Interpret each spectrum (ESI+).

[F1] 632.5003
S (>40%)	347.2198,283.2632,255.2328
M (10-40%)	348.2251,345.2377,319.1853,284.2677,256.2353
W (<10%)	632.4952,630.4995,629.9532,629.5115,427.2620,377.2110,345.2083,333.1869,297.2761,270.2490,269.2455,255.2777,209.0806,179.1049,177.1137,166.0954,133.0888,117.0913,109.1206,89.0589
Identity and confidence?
Main product ions: 283.2632 C18H35O2+, 255.2328 C16H31O2+, 117.0913 C6H13O2+. Tentative composition C35H71NO6P+. Observed at 9.8 min.

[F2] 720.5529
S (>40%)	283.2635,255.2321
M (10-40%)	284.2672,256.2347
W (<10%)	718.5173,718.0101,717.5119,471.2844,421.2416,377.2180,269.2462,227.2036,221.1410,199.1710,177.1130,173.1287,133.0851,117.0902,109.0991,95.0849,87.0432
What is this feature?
Peaks explained: 283.2635 C18H35O2+, 255.2321 C16H31O2+. Tentative composition C39H79NO8P+. Observed at 9.5 min.

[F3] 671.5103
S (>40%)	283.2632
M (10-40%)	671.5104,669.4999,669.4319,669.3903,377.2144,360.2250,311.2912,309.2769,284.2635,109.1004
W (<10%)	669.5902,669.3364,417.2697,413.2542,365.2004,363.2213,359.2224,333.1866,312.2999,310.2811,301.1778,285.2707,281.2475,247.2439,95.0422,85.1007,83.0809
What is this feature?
Assigned ions: 413.2542 C22H37O7+, 309.2769 C20H37O2+, 283.2632 C18H35O2+, 109.1004 C8H13+. Tentative composition C38H71O9+. Observed at 9.8 min.

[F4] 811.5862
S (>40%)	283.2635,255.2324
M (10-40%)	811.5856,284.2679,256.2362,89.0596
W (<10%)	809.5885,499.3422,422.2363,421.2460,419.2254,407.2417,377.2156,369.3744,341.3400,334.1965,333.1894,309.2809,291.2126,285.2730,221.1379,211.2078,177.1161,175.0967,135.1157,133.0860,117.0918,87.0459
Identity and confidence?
Low-mass fragments fit 117.0918 C6H13O2+, 89.0596 C4H9O2+. Observed at 9.3 min.

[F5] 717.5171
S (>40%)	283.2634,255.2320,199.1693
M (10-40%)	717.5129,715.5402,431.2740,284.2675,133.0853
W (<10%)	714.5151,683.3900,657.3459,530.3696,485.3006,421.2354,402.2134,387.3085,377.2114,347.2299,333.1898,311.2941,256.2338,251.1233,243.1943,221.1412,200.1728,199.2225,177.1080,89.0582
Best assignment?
Candidate ion formulas, none certain: C38H74N2O8P+ (score 0.15, explains 72%). Observed at 9.6 min.

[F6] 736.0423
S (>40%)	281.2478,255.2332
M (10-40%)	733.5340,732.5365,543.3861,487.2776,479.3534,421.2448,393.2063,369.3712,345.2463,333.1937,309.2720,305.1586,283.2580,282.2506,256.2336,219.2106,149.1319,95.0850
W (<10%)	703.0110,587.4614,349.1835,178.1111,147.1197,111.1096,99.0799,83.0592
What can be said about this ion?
Low-mass fragments fit 149.1319 C11H17+, 95.0850 C7H11+. Observed at 9.8 min.

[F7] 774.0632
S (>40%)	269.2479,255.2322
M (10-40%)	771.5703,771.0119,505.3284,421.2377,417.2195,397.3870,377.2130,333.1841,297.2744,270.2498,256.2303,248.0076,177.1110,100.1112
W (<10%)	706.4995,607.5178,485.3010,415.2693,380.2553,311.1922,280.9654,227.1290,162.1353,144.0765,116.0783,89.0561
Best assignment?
Low-mass fragments fit 144.0765 C5H10N3O2+, 100.1112 C6H14N+. Observed at 9.9 min.

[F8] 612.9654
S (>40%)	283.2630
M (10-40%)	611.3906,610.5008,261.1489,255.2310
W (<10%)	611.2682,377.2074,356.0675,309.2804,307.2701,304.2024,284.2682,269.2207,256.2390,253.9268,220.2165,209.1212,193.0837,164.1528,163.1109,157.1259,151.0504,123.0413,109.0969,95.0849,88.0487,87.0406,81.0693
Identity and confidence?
Low-mass fragments fit 95.0849 C7H11+, 81.0693 C6H9+. Observed at 9.9 min.

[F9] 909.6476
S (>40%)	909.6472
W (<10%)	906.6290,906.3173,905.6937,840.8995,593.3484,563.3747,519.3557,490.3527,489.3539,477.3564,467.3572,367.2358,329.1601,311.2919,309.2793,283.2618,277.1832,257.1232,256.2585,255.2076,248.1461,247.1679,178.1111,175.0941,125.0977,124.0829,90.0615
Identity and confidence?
Tentative composition C46H94NaO15+. This ion alone may not settle the call. Observed at 8.3 min.

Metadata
Sample origin: Homo sapiens
Mass spectrometer: maXis
Preparation in this study: Skin sampled with 50% ethanol-soaked cotton swabs, extracted with 100% methanol, internal standards sulfamethizole and sulfachloropyridazine; reverse-phase C18 LC-MS, ESI positive, maXis Impact HD.
Study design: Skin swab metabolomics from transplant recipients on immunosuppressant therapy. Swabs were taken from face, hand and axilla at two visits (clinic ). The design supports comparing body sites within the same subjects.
Sample metadata: clinical group: transplant recipients, chronic illness; extract: methanol 100%; time: clinic visit; method: reverse phase C18, ESI positive, maXis Impact HD; material: face skin swab; side: Right; treatment: immunosuppressant therapy after organ transplant
Data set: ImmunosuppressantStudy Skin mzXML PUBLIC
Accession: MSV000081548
